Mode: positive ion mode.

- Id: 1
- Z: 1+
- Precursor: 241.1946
(57.070 10) [C4H9+]
(67.054 13) [C5H7+]
(69.070 14) [C5H9+]
(79.054 9) [C6H7+]
(81.070 21) [C6H9+]
(83.085 11) [C6H11+]
(91.054 14) [C7H7+]
(93.070 15) [C7H9+]
(95.085 19) [C7H11+]
(107.085 12) [C8H11+]
(109.101 15) [C8H13+]
(117.070 13) [C9H9+]
(119.085 15) [C9H11+]
(121.101 18)
(123.117 9)
(129.070 9) [C10H9+]
(131.085 10) [C10H11+]
(133.101 10) [C10H13+]
(135.116 10) [C10H15+]
(145.101 9) [C11H13+]
(157.101 11) [C12H13+]
(159.117 12) [C12H15+]
(161.132 10) [C12H17+]
(171.116 11) [C13H15+]
(185.132 8) [C14H17+]
(199.148 10) [C15H19+]
(213.165 9) [C16H21+]
(241.195 100) [C18H25+ (precursor)]
//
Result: Tentative composition C18H25+. Estimated probability 0.80. The spectrum may be mixed. RT 0.0 min. CE 32.

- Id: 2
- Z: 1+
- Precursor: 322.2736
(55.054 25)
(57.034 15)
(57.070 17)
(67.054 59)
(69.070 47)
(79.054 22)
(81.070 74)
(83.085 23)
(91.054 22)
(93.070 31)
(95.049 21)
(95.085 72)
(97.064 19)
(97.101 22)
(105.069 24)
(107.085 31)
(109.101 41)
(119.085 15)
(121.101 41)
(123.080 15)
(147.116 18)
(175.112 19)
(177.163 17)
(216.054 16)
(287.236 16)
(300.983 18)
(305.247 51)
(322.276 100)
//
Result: Neutral losses: NH3 to 305.247, H2O + NH3 to 287.236. Small ions: 119.085 C9H11+, 109.101 C8H13+, 107.085 C8H11+, 105.069 C8H9+, 97.101 C7H13+, 95.085 C7H11+, 93.070 C7H9+, 91.054 C7H7+, 83.085 C6H11+, 81.070 C6H9+, 79.054 C6H7+, 69.070 C5H9+, 67.054 C5H7+, 57.070 C4H9+, 57.034 C3H5O+, 55.054 C4H7+. Possible markers: 91.054 (benzyl or tropylium). No confident formula. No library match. RT 0.2 min. CE 32.

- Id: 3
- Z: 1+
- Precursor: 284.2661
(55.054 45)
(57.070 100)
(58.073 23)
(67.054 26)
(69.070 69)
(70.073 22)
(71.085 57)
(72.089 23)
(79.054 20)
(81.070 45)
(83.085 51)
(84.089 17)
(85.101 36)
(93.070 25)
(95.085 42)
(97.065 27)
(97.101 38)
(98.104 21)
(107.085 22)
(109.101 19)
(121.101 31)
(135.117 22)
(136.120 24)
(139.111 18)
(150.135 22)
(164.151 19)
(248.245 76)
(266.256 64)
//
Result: Ion formula C18H35O2+; adduct and structure open. What was isolated is the M+1 isotope of that ion. Estimated probability 0.94. RT 0.2 min. CE 32.

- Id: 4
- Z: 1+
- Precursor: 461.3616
(57.070 87) [C4H9+]
(69.070 3)
(71.085 83) [C5H11+]
(81.070 2)
(83.085 5) [C6H11+]
(85.101 100) [C6H13+]
(95.085 3)
(97.101 2)
(99.117 13) [C7H15+]
(141.164 8) [C10H21+]
(149.023 68) [C8H5O3+]
(155.179 3)
(167.033 4) [C8H7O4+]
(289.179 3)
(307.190 4) [C18H27O4+]
(321.206 3)
(461.361 4) [C29H49O4+ (precursor)]
//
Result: Tentatively CC(C)CCCCCCCCOC(=O)c1ccccc1C(=O)OCCCCCCCC(C)C or a related isomer (C29H48O4, [M+H]+). Class: Benzene and substituted derivatives. Estimated probability 0.51. RT 0.2 min. CE 32.
Ranked candidates for C29H48O4 [M+H]+: CC(C)CCCCCCCCOC(=O)c1ccccc1C(=O)OCCCCCCCC(C)C 0.08; 1-O-decyl 2-O-undecyl benzene-1,2-dicarboxylate, CCCCCCCCCCCOC(=O)c1ccccc1C(=O)OCCCCCCCCCC 0.08; CC(C)CCCCCCCCCCOC(=O)c1ccccc1C(=O)OCCCCCC(C)C 0.05; 1-O-decyl 2-O-(9-methyldecyl) benzene-1,2-dicarboxylate, CCCCCCCCCCOC(=O)c1ccccc1C(=O)OCCCCCCCCC(C)C 0.04; 2-O-(8-methylnonyl) 1-O-undecyl benzene-1,2-dicarboxylate, CCCCCCCCCCCOC(=O)c1ccccc1C(=O)OCCCCCCCC(C)C 0.03; not listed 0.72

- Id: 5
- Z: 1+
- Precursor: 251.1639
(55.054 29) [C4H7+]
(67.054 54) [C5H7+]
(69.070 49) [C5H9+]
(71.085 22) [C5H11+]
(79.054 34) [C6H7+]
(81.070 73) [C6H9+]
(83.085 38) [C6H11+]
(91.054 21) [C7H7+]
(93.070 48) [C7H9+]
(95.049 22) [C6H7O+]
(95.085 72) [C7H11+]
(105.070 21) [C8H9+]
(107.085 38) [C8H11+]
(109.101 43) [C8H13+]
(119.085 28) [C9H11+]
(121.101 50)
(123.080 48)
(123.116 24)
(131.085 22) [C10H11+]
(133.101 23) [C10H13+]
(135.080 23) [C9H11O+]
(135.116 37) [C10H15+]
(147.117 22) [C11H15+]
(149.132 21) [C11H17+]
(151.075 28) [C9H11O2+]
(233.154 41) [C15H21O2+]
(233.226 21)
(251.164 100) [C15H23O3+ (precursor)]
//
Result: Ion formula C15H23O3+; adduct and structure open. This scan alone may not settle the call. Estimated probability 0.98. RT 0.3 min. CE 32.

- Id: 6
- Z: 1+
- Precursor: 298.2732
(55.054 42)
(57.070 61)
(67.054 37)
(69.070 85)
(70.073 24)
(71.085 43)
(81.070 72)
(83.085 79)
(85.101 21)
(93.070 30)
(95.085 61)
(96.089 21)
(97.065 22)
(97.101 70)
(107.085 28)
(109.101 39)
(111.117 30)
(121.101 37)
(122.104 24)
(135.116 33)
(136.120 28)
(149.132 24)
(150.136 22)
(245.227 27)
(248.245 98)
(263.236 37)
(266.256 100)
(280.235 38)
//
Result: Neutral losses: H2O + NH3 to 263.236. Small ions: 111.117 C8H15+, 109.101 C8H13+, 97.101 C7H13+, 95.085 C7H11+, 93.070 C7H9+, 85.101 C6H13+, 83.085 C6H11+, 81.070 C6H9+, 71.085 C5H11+, 69.070 C5H9+, 67.054 C5H7+, 57.070 C4H9+, 55.054 C4H7+. No confident formula. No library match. RT 0.0 min. CE 32.

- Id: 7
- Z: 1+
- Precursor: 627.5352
(57.070 18) [C4H9+]
(67.054 10) [C5H7+]
(71.085 10) [C5H11+]
(79.054 6) [C6H7+]
(81.070 14) [C6H9+]
(85.101 7) [C6H13+]
(91.054 11) [C7H7+]
(93.070 9) [C7H9+]
(95.085 10) [C7H11+]
(105.070 8) [C8H9+]
(109.101 7) [C8H13+]
(212.976 12)
(213.000 11)
(261.871 5)
(290.941 5)
(296.246 5)
(300.981 11)
(341.306 29) [C21H41O3+]
(627.536 100) [C41H71O4+ (precursor)]
//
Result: Tentative composition C41H71O4+. Another ion of the same compound would help confirm this. Estimated probability 0.68. RT 0.2 min. CE 32.

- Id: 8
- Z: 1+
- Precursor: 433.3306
(57.070 65) [C4H9+]
(69.070 6) [C5H9+]
(71.085 100) [C5H11+]
(79.054 3)
(81.069 6) [C6H9+]
(83.085 5) [C6H11+]
(85.101 86) [C6H13+]
(91.054 2)
(95.085 10) [C7H11+]
(97.101 3)
(98.984 3)
(99.116 7) [C7H15+]
(105.070 2)
(109.101 4)
(119.085 3)
(121.100 3)
(127.148 8) [C9H19+]
(131.085 3)
(133.101 3)
(141.163 4) [C10H21+]
(149.023 78) [C8H5O3+]
(167.034 2)
(293.175 3)
(300.983 4)
(397.306 4)
(415.318 8) [C27H43O3+]
(433.329 14) [C27H45O4+ (precursor)]
//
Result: Likely formula C27H44O4 ([M+H]+, ion C27H45O4+). Class: Benzene and substituted derivatives. Estimated probability 0.89. RT 0.2 min. CE 32.
Ranked candidates for C27H44O4 [M+H]+: CC(C)CCCCCCCOC(=O)c1ccccc1C(=O)OCCCCCCC(C)C 0.14; 2-O-decyl 1-O-nonyl benzene-1,2-dicarboxylate, CCCCCCCCCCOC(=O)c1ccccc1C(=O)OCCCCCCCCC 0.09; not listed 0.77

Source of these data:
Organism: Mus musculus
MS platform: Thermo Q Exactive HF hybrid Orbitrap
Material: liver
Medium: standard chow diet
Dataset: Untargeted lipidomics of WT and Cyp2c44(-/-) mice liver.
